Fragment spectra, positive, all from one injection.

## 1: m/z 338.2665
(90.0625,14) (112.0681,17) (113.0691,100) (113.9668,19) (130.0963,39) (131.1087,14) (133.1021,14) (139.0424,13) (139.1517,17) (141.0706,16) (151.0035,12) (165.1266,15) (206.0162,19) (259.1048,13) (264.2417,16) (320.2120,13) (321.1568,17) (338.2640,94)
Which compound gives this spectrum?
Ion formula C18H37NNaO3+; adduct and structure open. Another ion of the same compound would help confirm this. Some main peaks are unassigned, so the spectrum may be mixed. Retention 5.8 min.

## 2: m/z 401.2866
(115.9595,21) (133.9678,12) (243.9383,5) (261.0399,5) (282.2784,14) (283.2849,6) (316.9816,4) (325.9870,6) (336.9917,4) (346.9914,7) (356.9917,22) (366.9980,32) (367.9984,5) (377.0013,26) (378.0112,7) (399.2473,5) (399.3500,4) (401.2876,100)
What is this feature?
Ion formula C20H42NaO6+; adduct and structure open. Another ion of the same compound would help confirm this. Retention 5.7 min.

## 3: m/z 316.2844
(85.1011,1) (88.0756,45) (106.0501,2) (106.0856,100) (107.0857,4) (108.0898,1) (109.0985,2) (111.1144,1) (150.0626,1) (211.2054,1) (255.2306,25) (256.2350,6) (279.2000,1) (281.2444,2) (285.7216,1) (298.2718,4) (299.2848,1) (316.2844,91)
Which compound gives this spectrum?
[M+H]+ of C18H37NO3; probably N,N-bis(2-hydroxyethyl)tetradecanamide, CCCCCCCCCCCCCC(=O)N(CCO)CCO or a near isomer. Likely class: Fatty Acyls. (p = 0.73). Retention 5.8 min.
Peak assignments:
316.2844 precursor
255.2306 C16H31O2+ (C2H7NO lost)
106.0856 C4H12NO2+
88.0756 C4H10NO+
Structure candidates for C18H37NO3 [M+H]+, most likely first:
N,N-bis(2-hydroxyethyl)tetradecanamide, CCCCCCCCCCCCCC(=O)N(CCO)CCO (73%)
none of these (27%)

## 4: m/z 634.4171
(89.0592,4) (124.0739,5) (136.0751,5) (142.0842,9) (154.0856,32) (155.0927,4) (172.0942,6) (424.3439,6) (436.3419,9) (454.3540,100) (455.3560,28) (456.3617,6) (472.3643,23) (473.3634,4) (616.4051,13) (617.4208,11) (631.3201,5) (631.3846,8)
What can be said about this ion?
Precursor loses H2O to 616.4051, C6H10O5 to 472.3643, C6H12O6 to 454.3540. Fragments with one fitting formula: 154.0856 C8H12NO2+. Retention 5.8 min.

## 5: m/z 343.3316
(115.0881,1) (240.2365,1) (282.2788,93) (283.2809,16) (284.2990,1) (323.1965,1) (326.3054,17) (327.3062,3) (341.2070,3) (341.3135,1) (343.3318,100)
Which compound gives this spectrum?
Ion C20H43N2O2+, likely [M+H]+ of C20H42N2O2; structure open. (p = 0.99). Retention 5.6 min.
Peak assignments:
343.3318 precursor
326.3054 C20H40NO2+ (NH3 lost)
282.2788 C18H36NO+ (C2H7NO lost)
Structure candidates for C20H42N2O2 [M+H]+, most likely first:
N-[2-(2-hydroxyethylamino)ethyl]hexadecanamide, CCCCCCCCCCCCCCCC(=O)NCCNCCO (30%)
CCCCCCCCCCCCCCCC(=O)N(CCN)CCO (in silico) (9%)
none of these (61%)

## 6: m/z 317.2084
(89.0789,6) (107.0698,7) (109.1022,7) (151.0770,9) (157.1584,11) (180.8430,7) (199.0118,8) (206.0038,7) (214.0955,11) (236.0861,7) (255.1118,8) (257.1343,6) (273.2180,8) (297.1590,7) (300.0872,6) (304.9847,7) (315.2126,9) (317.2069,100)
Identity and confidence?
Ion formula probably C18H30NaO3+. A better scan would help confirm this. Retention 5.9 min.

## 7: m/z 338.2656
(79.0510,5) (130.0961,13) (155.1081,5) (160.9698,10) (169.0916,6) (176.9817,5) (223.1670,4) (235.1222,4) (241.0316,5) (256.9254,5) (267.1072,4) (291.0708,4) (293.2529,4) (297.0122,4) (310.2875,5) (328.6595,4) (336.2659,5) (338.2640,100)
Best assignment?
Ion formula probably C18H37NNaO3+. Another ion of the same compound would help confirm this. Retention 5.8 min.

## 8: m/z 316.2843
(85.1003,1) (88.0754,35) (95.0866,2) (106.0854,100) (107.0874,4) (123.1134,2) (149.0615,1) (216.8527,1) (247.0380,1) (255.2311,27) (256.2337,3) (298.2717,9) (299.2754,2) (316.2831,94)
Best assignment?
[M+H]+ of C18H37NO3; probably N,N-bis(2-hydroxyethyl)tetradecanamide, CCCCCCCCCCCCCC(=O)N(CCO)CCO or a near isomer. Likely class: Fatty Acyls. (p = 0.73). Retention 5.8 min.
Peak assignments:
316.2831 precursor
298.2717 C18H36NO2+ (H2O lost)
255.2311 C16H31O2+ (C2H7NO lost)
106.0854 C4H12NO2+
88.0754 C4H10NO+
Structure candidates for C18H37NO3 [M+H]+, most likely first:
N,N-bis(2-hydroxyethyl)tetradecanamide, CCCCCCCCCCCCCC(=O)N(CCO)CCO (73%)
none of these (27%)

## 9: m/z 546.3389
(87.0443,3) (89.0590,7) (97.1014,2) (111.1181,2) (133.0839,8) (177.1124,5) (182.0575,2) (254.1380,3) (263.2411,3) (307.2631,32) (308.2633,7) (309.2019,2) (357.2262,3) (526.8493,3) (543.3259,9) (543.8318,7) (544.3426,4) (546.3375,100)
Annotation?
Fragments with one fitting formula: 97.1014 C7H13+, 89.0590 C4H9O2+, 87.0443 C4H7O2+. Possible markers: 89.0590 (polyethylene glycol unit). Retention 5.9 min.

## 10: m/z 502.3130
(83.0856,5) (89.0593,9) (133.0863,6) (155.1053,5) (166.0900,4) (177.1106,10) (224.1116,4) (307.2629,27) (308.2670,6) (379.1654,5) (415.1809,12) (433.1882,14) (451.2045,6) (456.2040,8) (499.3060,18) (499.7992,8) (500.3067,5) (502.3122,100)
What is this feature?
Ion formula probably C27H45NNaO6+. A better scan would help confirm this. Retention 5.9 min.

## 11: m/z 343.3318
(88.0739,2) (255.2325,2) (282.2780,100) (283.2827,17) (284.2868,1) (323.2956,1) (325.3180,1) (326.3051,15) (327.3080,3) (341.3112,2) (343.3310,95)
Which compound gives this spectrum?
Ion C20H43N2O2+, likely [M+H]+ of C20H42N2O2; structure open. (p = 0.99). Retention 5.6 min.
Peak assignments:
343.3310 precursor
326.3051 C20H40NO2+ (NH3 lost)
282.2780 C18H36NO+ (C2H7NO lost)
Structure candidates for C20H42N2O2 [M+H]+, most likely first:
N-[2-(2-hydroxyethylamino)ethyl]hexadecanamide, CCCCCCCCCCCCCCCC(=O)NCCNCCO (30%)
CCCCCCCCCCCCCCCC(=O)N(CCN)CCO (in silico) (9%)
none of these (61%)

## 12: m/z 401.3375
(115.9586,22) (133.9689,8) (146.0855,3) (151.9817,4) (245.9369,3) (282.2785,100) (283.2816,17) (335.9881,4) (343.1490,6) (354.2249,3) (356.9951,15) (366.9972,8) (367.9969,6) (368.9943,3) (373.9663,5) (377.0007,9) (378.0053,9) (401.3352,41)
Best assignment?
Ion C22H45N2O4+, likely [M+H]+ of C22H44N2O4; structure open. Likely class: Carboxylic acids and derivatives. A better scan would help confirm this. (p = 0.87). Retention 5.8 min.
Peak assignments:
401.3352 precursor
282.2785 C18H36NO+ (C4H9NO3 lost)
Structure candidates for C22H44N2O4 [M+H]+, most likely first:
CCCCCCCCCCCCCCCC(=O)NCCN(CCO)CC(=O)O (47%)
none of these (53%)

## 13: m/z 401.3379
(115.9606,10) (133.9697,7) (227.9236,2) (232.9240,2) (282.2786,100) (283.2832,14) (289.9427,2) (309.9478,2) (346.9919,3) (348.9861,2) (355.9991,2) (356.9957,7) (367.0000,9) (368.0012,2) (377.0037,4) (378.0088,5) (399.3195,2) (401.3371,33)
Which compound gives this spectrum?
[M+H]+ of C22H44N2O4; a weak lead is CCCCCCCCCCCCCCCC(=O)NCCN(CCO)CC(=O)O or something close to it. Likely class: Carboxylic acids and derivatives. A better scan would help confirm this. (p = 0.61). Retention 5.8 min.
Peak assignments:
401.3371 precursor
282.2786 C18H36NO+ (C4H9NO3 lost)
Structure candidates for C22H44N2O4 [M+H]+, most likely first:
CCCCCCCCCCCCCCCC(=O)NCCN(CCO)CC(=O)O (61%)
none of these (39%)

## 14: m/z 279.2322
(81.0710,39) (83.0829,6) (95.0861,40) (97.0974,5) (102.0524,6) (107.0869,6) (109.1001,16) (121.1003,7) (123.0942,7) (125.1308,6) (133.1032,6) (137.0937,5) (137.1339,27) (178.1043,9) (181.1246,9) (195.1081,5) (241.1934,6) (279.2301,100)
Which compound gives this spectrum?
Ion formula C18H31O2+; adduct and structure open. Retention 5.7 min.

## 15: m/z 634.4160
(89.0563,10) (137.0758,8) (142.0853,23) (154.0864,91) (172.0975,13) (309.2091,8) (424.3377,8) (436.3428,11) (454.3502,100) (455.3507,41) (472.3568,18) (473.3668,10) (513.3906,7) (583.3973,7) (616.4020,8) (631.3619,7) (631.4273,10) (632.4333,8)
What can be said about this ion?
Precursor loses C6H12O6 to 454.3502. Retention 5.8 min.
